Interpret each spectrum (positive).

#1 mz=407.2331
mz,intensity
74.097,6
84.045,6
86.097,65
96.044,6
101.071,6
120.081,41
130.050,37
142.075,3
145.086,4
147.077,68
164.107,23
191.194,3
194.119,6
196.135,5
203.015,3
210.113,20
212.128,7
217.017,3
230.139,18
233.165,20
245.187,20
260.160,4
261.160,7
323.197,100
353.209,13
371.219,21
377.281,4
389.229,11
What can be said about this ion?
Low-mass fragments fit 164.107 C10H14NO+, 147.077 C5H11N2O3+, 130.050 C5H8NO3+, 120.081 C8H10N+, 101.071 C4H9N2O+, 96.044 C5H6NO+, 86.097 C5H12N+, 84.045 C4H6NO+, 74.097 C4H12N+. Possible markers: 120.081 (phenylalanine immonium), 86.097 (leucine or isoleucine immonium). No formula scored well. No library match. tR 2.3 min.

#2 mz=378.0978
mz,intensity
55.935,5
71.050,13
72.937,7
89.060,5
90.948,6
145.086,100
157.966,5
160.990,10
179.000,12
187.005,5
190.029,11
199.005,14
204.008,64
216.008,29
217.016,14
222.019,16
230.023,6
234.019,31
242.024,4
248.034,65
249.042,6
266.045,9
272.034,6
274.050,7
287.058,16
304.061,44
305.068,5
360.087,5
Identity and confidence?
Low-mass fragments fit 145.086 C7H13O3+, 89.060 C4H9O2+, 71.050 C4H7O+. Candidate ion formulas, none certain: C13H20N3O8S+ (score 0.13, explains 94%). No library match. tR 2.3 min.

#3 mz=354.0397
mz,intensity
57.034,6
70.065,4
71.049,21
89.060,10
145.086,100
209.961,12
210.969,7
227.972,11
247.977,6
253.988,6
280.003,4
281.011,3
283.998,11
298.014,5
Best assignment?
Low-mass fragments fit 145.086 C7H13O3+, 89.060 C4H9O2+, 71.049 C4H7O+, 57.034 C3H5O+. No formula scored well. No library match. tR 2.4 min.

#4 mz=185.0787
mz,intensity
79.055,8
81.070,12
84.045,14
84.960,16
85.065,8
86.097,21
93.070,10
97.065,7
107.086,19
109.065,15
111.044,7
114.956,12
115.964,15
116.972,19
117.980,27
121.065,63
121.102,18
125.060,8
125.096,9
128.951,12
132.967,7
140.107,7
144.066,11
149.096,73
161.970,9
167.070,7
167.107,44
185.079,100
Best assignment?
Reads as inorganic or metal-containing ion. This scan alone may not settle the call. tR 2.4 min.

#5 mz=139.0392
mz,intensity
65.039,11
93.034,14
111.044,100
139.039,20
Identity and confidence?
[M+H]+ of C7H6O3; a weak lead is 3,4-Dihydroxybenzaldehyde, O=Cc1ccc(O)c(O)c1 or something close to it. tR 2.4 min.
Peak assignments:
  m/z 139.039 C7H7O3+ precursor
  m/z 111.044 C6H7O2+ loss of CO
  m/z 93.034 C6H5O+ loss of CH2O2
  m/z 65.039 C5H5+ loss of C2H2O3
Structure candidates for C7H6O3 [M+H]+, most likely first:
  3,4-Dihydroxybenzaldehyde, O=Cc1ccc(O)c(O)c1 0.35
  2,5-Dihydroxybenzaldehyde, O=Cc1cc(O)ccc1O 0.06
  2,3-Dihydroxybenzaldehyde, O=Cc1cccc(O)c1O 0.06
  none of these 0.53

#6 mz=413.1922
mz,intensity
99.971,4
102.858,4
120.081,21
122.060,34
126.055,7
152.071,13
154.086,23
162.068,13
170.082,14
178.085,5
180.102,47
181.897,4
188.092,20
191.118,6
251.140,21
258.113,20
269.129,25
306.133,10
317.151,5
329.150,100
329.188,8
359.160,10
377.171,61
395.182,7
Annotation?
Best ion formula, uncertain: C19H29N2O8+. tR 2.4 min.
Peak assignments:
  m/z 395.182 C19H27N2O7+ loss of H2O
  m/z 377.171 C19H25N2O6+ loss of 2 H2O
  m/z 359.160 C19H23N2O5+ loss of 3 H2O
  m/z 329.150 C18H21N2O4+ loss of CH8O4
  m/z 306.133 C16H20NO5+
  m/z 269.129 C16H17N2O2+
  m/z 251.140 C13H19N2O3+
  m/z 191.118 C11H15N2O+
  m/z 188.092 C8H14NO4+
  m/z 180.102 C10H14NO2+
  m/z 170.082 C8H12NO3+
  m/z 162.068 C10H10O2+•
  m/z 154.086 C8H12NO2+
  m/z 152.071 C8H10NO2+
  m/z 126.055 C6H8NO2+
  m/z 122.060 C7H8NO+
  m/z 120.081 C8H10N+

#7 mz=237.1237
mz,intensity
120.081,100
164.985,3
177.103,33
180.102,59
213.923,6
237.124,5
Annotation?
Likely methyl (2S)-2-[(2-aminoacetyl)amino]-3-phenylpropanoate, COC(=O)C(Cc1ccccc1)NC(=O)CN or a close isomer (C12H16N2O3, [M+H]+). Likely class: Carboxylic acids and derivatives. tR 2.5 min.
Peak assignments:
  m/z 237.124 C12H17N2O3+ precursor
  m/z 180.102 C10H14NO2+ loss of C2H3NO
  m/z 177.103 C10H13N2O+ loss of C2H4O2
  m/z 120.081 C8H10N+
Structure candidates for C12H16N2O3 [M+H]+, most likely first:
  methyl (2S)-2-[(2-aminoacetyl)amino]-3-phenylpropanoate, COC(=O)C(Cc1ccccc1)NC(=O)CN 0.75
  none of these 0.25

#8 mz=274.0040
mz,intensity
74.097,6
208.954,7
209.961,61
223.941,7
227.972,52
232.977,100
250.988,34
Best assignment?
Reads as inorganic or metal-containing ion. tR 2.5 min.

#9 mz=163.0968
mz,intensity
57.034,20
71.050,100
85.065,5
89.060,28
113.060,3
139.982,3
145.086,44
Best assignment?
Likely 1-butyrylglycerol, CCCC(=O)OCC(O)CO (C7H14O4, [M+H]+). Likely class: Glycerolipids. tR 2.5 min.
Peak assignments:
  m/z 145.086 C7H13O3+ loss of H2O
  m/z 89.060 C4H9O2+ (piece *OC(=O)CCC)
  m/z 85.065 C5H9O+ loss of C2H6O3
  m/z 71.050 C4H7O+ (piece *C(=O)CCC)
  m/z 57.034 C3H5O+
Structure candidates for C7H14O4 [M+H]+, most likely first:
  1-butyrylglycerol, CCCC(=O)OCC(O)CO 0.77
  none of these 0.23

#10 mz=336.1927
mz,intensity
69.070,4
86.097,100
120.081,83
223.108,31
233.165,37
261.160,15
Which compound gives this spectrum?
[M+H]+ of C17H25N3O4; a weak lead is Leu-Phe-Gly, CC(C)CC(N)C(=O)NC(Cc1ccccc1)C(=O)NCC(=O)O or something close to it. Likely class: Polypeptides. tR 2.5 min.
Peak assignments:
  m/z 261.160 C15H21N2O2+ loss of C2H5NO2
  m/z 233.165 C14H21N2O+
  m/z 223.108 C11H15N2O3+
  m/z 120.081 C8H10N+
  m/z 86.097 C5H12N+
Structure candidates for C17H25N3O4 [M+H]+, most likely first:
  Leu-Phe-Gly, CC(C)CC(N)C(=O)NC(Cc1ccccc1)C(=O)NCC(=O)O 0.38
  Ile-Phe-Gly, CCC(C)C(N)C(=O)NC(Cc1ccccc1)C(=O)NCC(=O)O 0.07
  none of these 0.55

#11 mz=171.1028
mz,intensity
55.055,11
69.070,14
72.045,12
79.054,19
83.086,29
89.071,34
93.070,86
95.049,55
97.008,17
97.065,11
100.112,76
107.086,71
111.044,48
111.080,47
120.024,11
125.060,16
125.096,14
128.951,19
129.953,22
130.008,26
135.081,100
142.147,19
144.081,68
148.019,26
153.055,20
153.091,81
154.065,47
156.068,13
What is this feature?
Mass differences fit H2O to 153.091, 2 H2O to 135.081, C2H4O2 to 111.080, CH2O2 + H2O to 107.086. Low-mass fragments fit 144.081 C10H10N+, 125.096 C8H13O+, 125.060 C7H9O2+, 111.080 C7H11O+, 111.044 C6H7O2+, 107.086 C8H11+, 97.065 C6H9O+, 95.049 C6H7O+, 93.070 C7H9+, 83.086 C6H11+, 79.054 C6H7+, 69.070 C5H9+, 55.055 C4H7+. No formula scored well. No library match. tR 2.7 min.

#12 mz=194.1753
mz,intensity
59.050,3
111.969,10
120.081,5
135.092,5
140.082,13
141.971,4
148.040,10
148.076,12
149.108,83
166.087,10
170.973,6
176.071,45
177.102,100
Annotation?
No formula scored well. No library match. tR 2.7 min.

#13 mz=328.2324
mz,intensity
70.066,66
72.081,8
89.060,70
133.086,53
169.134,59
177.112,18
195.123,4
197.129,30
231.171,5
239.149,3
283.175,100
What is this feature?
Best ion formula, uncertain: C14H34NO7+. Likely class: Organooxygen compounds. tR 2.8 min.
Peak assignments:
  m/z 283.175 C12H27O7+ loss of C2H7N
  m/z 177.112 C8H17O4+
  m/z 133.086 C6H13O3+
  m/z 89.060 C4H9O2+

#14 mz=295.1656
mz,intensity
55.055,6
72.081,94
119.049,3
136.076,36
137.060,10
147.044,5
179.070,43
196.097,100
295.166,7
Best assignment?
[M+H]+ of C15H22N2O4; a weak lead is COC(=O)C(Cc1ccc(O)cc1)NC(=O)C(N)C(C)C or something close to it. Likely class: Carboxylic acids and derivatives. tR 2.8 min.
Peak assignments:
  m/z 295.166 C15H23N2O4+ precursor
  m/z 196.097 C10H14NO3+ loss of C5H9NO
  m/z 179.070 C10H11O3+
  m/z 147.044 C9H7O2+
  m/z 137.060 C8H9O2+
  m/z 136.076 C8H10NO+
  m/z 72.081 C4H10N+
  m/z 55.055 C4H7+
Structure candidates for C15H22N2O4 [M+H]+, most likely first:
  COC(=O)C(Cc1ccc(O)cc1)NC(=O)C(N)C(C)C 0.54
  none of these 0.46

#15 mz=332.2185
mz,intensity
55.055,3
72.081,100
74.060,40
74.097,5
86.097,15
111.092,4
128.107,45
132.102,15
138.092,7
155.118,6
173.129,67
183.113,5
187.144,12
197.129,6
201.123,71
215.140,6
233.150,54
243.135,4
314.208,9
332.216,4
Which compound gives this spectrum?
Ion C15H30N3O5+, likely [M+H]+ of C15H29N3O5; structure open. Likely class: Polypeptides. tR 2.8 min.
Peak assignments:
  m/z 332.216 C15H30N3O5+ precursor
  m/z 314.208 C15H28N3O4+ loss of H2O
  m/z 233.150 C10H21N2O4+ loss of C5H9NO
  m/z 215.140 C10H19N2O3+
  m/z 201.123 C9H17N2O3+
  m/z 197.129 C10H17N2O2+
  m/z 187.144 C9H19N2O2+
  m/z 183.113 C9H15N2O2+
  m/z 173.129 C8H17N2O2+
  m/z 155.118 C8H15N2O+
  m/z 138.092 C8H12NO+
  m/z 132.102 C6H14NO2+
  m/z 128.107 C7H14NO+
  m/z 86.097 C5H12N+
  m/z 74.097 C4H12N+
  m/z 74.060 C3H8NO+
  m/z 72.081 C4H10N+
Structure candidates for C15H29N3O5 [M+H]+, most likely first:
  Val-Thr-Leu, CC(C)CC(NC(=O)C(NC(=O)C(N)C(C)C)C(C)O)C(=O)O 0.16
  Val-Thr-Ile, CCC(C)C(NC(=O)C(NC(=O)C(N)C(C)C)C(C)O)C(=O)O 0.06
  none of these 0.78

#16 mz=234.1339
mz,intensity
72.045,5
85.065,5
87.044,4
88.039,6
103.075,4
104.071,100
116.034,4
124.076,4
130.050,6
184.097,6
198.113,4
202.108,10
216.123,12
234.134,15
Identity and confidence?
Tentatively Methyl pantothenate, COC(=O)CCNC(=O)C(O)C(C)(C)CO (C10H19NO5, [M+H]+). Likely class: Carboxylic acids and derivatives. tR 2.9 min.
Peak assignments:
  m/z 234.134 C10H20NO5+ precursor
  m/z 216.123 C10H18NO4+ loss of H2O
  m/z 202.108 C9H16NO4+ loss of CH4O
  m/z 184.097 C9H14NO3+ loss of CH6O2
  m/z 130.050 C5H8NO3+
  m/z 124.076 C7H10NO+
  m/z 104.071 C4H10NO2+
  m/z 88.039 C3H6NO2+
  m/z 85.065 C5H9O+
  m/z 72.045 C3H6NO+
Structure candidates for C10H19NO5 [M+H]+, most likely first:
  Methyl pantothenate, COC(=O)CCNC(=O)C(O)C(C)(C)CO 0.65
  none of these 0.35

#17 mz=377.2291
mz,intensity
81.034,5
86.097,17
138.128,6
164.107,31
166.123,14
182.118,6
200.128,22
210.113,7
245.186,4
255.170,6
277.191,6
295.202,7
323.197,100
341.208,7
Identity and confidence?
Ion C17H33N2O7+, likely [M+H]+ of C17H32N2O7; structure open. tR 2.9 min.
Peak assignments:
  m/z 341.208 C17H29N2O5+ loss of 2 H2O
  m/z 323.197 C17H27N2O4+ loss of 3 H2O
  m/z 295.202 C16H27N2O3+ loss of CH6O4
  m/z 277.191 C16H25N2O2+
  m/z 255.170 C13H23N2O3+
  m/z 245.186 C12H25N2O3+
  m/z 200.128 C10H18NO3+
  m/z 182.118 C10H16NO2+
  m/z 166.123 C10H16NO+
  m/z 164.107 C10H14NO+
  m/z 138.128 C9H16N+
  m/z 86.097 C5H12N+
  m/z 81.034 C5H5O+

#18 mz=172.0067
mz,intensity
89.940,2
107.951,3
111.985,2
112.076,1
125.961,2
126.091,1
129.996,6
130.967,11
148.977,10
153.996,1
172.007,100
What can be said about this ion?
Reads as inorganic or metal-containing ion. tR 2.9 min.

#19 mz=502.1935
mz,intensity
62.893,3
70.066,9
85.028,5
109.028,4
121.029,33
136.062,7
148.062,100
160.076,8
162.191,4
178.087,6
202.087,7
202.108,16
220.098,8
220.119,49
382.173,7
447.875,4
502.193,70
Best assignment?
Best ion formula, uncertain: C23H28N5O8+. tR 3.0 min.
Peak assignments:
  m/z 502.193 C23H28N5O8+ precursor
  m/z 382.173 C16H24N5O6+
  m/z 202.087 C12H12NO2+
  m/z 178.087 C10H12NO2+
  m/z 160.076 C10H10NO+
  m/z 148.062 C6H6N5+
  m/z 136.062 C5H6N5+
  m/z 121.029 C7H5O2+
  m/z 109.028 C6H5O2+
  m/z 85.028 C4H5O2+
  m/z 70.066 C4H8N+

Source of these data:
Mass spectrometer: Q Exactive
Study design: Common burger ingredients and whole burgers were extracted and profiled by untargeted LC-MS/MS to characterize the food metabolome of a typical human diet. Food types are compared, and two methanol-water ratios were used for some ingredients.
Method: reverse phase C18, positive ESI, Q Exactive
Extract: methanol-water 1:1
Material: Burger
Study: Burger ingredients common human diet
